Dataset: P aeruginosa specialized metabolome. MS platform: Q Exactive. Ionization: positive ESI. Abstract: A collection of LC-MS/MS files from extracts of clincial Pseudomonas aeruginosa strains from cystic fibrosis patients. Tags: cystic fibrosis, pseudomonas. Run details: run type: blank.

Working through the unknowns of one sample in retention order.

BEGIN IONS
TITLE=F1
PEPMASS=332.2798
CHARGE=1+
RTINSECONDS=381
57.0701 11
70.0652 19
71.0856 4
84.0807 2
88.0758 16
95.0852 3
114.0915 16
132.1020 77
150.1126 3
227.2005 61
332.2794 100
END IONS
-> Tentatively 2-[bis(2-hydroxyethyl)amino]ethyl dodecanoate, CCCCCCCCCCCC(=O)OCCN(CCO)CCO or a related isomer (C18H37NO4, [M+H]+). Likely class: Fatty Acyls.
Candidates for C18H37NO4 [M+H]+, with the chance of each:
2-[bis(2-hydroxyethyl)amino]ethyl dodecanoate, CCCCCCCCCCCC(=O)OCCN(CCO)CCO (67%)
other (33%)

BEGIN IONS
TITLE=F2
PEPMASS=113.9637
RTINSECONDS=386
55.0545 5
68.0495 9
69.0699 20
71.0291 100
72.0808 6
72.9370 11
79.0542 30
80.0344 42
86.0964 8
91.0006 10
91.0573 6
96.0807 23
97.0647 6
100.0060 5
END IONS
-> No annotation.

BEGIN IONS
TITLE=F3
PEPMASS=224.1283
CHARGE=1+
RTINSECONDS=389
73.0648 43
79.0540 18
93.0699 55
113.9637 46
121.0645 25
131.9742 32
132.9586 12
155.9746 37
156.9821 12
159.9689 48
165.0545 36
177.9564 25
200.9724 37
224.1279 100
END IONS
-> Composition C12H18NO3+; not identified further.

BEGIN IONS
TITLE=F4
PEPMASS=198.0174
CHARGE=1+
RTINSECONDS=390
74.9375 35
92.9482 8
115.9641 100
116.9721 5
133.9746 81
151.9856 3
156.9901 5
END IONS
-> Reads as inorganic or metal-containing ion.

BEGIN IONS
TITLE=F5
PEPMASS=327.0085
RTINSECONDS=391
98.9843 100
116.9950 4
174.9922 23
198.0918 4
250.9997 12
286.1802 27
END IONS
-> Ion formula probably C9H19Cl3O4P+.

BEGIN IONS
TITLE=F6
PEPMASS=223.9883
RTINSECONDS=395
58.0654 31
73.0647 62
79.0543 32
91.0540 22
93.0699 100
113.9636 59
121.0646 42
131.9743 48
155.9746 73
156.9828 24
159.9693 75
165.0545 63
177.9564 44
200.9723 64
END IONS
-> Reads as inorganic or metal-containing ion.

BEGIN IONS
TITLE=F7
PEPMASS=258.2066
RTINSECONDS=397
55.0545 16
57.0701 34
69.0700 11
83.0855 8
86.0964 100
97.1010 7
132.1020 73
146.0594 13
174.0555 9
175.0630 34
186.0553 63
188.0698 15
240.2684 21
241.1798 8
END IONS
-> Tentatively Leu-C8:0, CCCCCCCC(=O)NC(CC(C)C)C(=O)O or a related isomer (C14H27NO3, [M+H]+). Likely class: Carboxylic acids and derivatives.

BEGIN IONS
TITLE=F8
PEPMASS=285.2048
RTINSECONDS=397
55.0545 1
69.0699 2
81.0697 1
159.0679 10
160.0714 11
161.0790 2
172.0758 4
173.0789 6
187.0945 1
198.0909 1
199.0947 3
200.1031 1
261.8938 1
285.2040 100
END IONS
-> Ion formula probably C19H26NO+. The selected precursor is its M+1 isotope peak.
